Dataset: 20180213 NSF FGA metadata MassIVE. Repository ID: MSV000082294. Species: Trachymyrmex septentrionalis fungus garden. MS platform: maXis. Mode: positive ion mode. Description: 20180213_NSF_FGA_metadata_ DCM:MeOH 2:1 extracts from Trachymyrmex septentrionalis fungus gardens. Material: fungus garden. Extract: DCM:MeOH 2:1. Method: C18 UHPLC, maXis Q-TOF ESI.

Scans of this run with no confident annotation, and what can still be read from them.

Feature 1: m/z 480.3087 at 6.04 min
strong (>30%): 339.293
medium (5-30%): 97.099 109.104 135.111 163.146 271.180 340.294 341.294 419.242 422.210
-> The ion is C23H47NO7P+.

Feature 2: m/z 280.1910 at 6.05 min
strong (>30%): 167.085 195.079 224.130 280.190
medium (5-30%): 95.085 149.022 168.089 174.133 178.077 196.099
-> Best ion formula, uncertain: C16H26NO3+.

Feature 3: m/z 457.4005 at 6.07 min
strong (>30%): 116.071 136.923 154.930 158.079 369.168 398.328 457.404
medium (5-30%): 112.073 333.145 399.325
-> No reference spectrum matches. No formula scored well. Neutral losses: C3H9N to 398.328. Fragments with one fitting formula: 116.071 C5H10NO2+.

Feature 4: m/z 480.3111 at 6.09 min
strong (>30%): 339.291 [C21H39O3+]
medium (5-30%): 121.106 159.133 261.176 301.213 306.085 316.101 340.294 375.234 401.257
-> The ion is C23H47NO7P+. Class: Glycerophospholipids. A better scan would help confirm this.

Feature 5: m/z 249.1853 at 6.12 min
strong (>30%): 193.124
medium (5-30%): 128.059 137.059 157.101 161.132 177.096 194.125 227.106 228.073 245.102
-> The ion is C16H25O2+. A better scan would help confirm this.

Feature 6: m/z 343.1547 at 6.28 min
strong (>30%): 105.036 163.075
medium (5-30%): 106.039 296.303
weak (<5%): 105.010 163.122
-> The ion is C20H23O5+. A better scan would help confirm this. Some main peaks are unassigned, so the spectrum may be mixed.

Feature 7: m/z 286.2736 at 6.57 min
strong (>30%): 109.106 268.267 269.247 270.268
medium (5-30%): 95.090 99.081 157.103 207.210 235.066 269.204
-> The ion is C17H36NO2+. Some main peaks are unassigned, so the spectrum may be mixed.

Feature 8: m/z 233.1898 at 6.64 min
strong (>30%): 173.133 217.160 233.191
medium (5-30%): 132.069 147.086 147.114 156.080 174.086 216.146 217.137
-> Best ion formula, uncertain: C16H25O+.

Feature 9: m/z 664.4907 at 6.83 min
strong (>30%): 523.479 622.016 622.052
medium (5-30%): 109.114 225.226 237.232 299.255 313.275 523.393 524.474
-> Best ion formula, uncertain: C35H71NO8P+.

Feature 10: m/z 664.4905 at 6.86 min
strong (>30%): 523.463 622.024
medium (5-30%): 109.099 211.206 [C14H27O+] 225.219 [C15H29O+] 254.245 [C16H32NO+] 309.282 351.283 524.428 [C31H58NO5+] 524.464
-> Ion C35H71NO8P+, likely [M+H]+ of C35H70NO8P; structure open. Class: Glycerophospholipids.

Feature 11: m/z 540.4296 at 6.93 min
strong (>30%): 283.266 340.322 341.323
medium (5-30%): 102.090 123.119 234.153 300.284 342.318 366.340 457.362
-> Best ion formula, uncertain: C31H58NO6+. A better scan would help confirm this.

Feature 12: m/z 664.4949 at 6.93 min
strong (>30%): 523.466 524.471
medium (5-30%): 95.084 [C7H11+] 225.217 254.242 268.257 299.253 313.265 376.245 622.014
-> Best ion formula, uncertain: C35H71NO8P+. Class: Glycerophospholipids.

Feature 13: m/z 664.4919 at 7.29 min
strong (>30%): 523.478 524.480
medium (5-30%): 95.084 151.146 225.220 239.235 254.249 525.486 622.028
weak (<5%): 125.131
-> The ion is C35H71NO8P+.

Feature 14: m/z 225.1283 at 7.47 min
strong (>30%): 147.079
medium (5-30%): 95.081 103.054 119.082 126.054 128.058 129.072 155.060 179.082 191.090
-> The ion is C16H17O+. A better scan would help confirm this. Some main peaks are unassigned, so the spectrum may be mixed.

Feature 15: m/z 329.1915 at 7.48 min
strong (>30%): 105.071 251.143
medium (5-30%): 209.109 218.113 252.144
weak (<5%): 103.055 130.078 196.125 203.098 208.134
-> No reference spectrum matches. No formula scored well. Neutral losses: C6H6 to 251.143. Fragments with one fitting formula: 105.071 C8H9+.

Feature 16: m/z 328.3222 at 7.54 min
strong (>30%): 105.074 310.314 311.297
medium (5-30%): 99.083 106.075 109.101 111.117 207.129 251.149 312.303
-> Best ion formula, uncertain: C20H42NO2+.

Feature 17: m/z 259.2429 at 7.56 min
strong (>30%): 107.088 121.102 [C9H13+] 177.164 [C13H21+ (C6H10 lost)] 189.165 [C14H21+ (C5H10 lost)]
medium (5-30%): 105.043 121.087 133.101 [C10H13+] 147.114 159.070 175.152
-> Best ion formula, uncertain: C19H31+.

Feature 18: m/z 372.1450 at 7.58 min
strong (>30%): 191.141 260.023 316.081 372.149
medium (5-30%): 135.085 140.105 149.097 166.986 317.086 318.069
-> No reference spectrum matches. No formula scored well. Neutral losses: C4H8 to 316.081. Fragments with one fitting formula: 149.097 C10H13O+.

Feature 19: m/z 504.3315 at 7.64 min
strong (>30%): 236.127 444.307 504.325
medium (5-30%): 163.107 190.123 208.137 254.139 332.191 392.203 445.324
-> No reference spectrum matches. No formula scored well. Neutral losses: C2H4O2 to 444.307. Fragments with one fitting formula: 163.107 C6H15N2O3+.

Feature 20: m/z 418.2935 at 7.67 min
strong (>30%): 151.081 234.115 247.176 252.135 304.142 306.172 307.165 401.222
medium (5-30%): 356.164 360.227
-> Best ion formula, uncertain: C23H41NNaO4+. Another ion of the same compound would help confirm this.

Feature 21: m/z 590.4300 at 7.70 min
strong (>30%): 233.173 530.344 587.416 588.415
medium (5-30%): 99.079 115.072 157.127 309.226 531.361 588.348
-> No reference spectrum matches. No formula scored well.

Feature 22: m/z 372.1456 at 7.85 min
strong (>30%): 149.094 260.018 [C13H10NOS2+] 316.082 [C17H18NOS2+ (C4H8 lost)] 372.147 [C21H26NOS2+ precursor]
medium (5-30%): 121.065 [C8H9O+] 166.984 167.996 191.146 262.015 317.086
-> Ion C21H26NOS2+, likely [M+H]+ of C21H25NOS2; structure open. A better scan would help confirm this.
Ranked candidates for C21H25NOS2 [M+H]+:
  CC(C)(C)c1cc(Sc2nc3ccccc3s2)cc(C(C)(C)C)c1O (in silico): 0.15
  CC(C)(C)c1cc(Sc2nc3ccccc3s2)c(O)c(C(C)(C)C)c1 (in silico): 0.03
  not listed: 0.82

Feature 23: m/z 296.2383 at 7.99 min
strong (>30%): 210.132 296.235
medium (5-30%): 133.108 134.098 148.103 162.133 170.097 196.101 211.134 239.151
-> The ion is C21H30N+. A better scan would help confirm this.

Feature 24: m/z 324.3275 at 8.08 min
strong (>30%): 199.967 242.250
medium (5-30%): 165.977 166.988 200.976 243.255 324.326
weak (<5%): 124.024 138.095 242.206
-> Best ion formula, uncertain: C21H42NO+.

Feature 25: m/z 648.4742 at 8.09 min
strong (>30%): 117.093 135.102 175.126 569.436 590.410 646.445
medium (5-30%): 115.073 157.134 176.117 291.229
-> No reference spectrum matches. No formula scored well. Fragments with one fitting formula: 157.134 C8H17N2O+.

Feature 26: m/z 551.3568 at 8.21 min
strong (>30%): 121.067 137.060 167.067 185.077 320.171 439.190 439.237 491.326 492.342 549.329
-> Best ion formula, uncertain: C29H52NaO8+. A better scan would help confirm this.

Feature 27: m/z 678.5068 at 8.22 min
strong (>30%): 537.477
medium (5-30%): 115.097 311.292 [C20H39O2+] 383.347 535.471 [C34H63O4+] 536.492 538.466 538.501 617.371 618.398
-> Tentatively the lipid PE 31:0 (C36H72NO8P, [M+H]+). A better scan would help confirm this.

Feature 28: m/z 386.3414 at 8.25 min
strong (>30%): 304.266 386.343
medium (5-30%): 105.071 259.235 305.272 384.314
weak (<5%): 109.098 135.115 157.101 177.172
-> Best ion formula, uncertain: C26H44NO+. A better scan would help confirm this.

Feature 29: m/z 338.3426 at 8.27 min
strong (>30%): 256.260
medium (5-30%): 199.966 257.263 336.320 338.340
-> The ion is C22H44NO+. A better scan would help confirm this. Some main peaks are unassigned, so the spectrum may be mixed.

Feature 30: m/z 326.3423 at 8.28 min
strong (>30%): 256.263 [C16H34NO+ (C5H10 lost)] 326.338 [C21H44NO+ precursor]
medium (5-30%): 95.086 [C7H11+] 111.022 123.122 199.961 257.271 285.283 324.330
weak (<5%): 175.110
-> Ion C21H44NO+, likely [M+H]+ of C21H43NO; structure open.

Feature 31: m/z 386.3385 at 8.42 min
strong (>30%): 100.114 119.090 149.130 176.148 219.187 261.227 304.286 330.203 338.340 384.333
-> Best ion formula, uncertain: C26H44NO+. A better scan would help confirm this.

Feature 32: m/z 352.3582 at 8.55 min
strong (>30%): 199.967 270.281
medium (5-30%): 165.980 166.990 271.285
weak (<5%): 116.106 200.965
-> Best ion formula, uncertain: C23H46NO+.

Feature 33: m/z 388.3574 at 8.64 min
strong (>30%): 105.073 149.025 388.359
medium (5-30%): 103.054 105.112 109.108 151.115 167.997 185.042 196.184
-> Best ion formula, uncertain: C26H46NO+. Some main peaks are unassigned, so the spectrum may be mixed.

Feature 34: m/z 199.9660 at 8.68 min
strong (>30%): 165.979 [C7H4NS2+ (H2S lost)] 166.986
medium (5-30%): 97.068 109.013 122.000 123.029 130.032 159.070 168.987 199.965 [C7H6NS3+ precursor]
-> Best ion formula, uncertain: C7H6NS3+. A better scan would help confirm this.
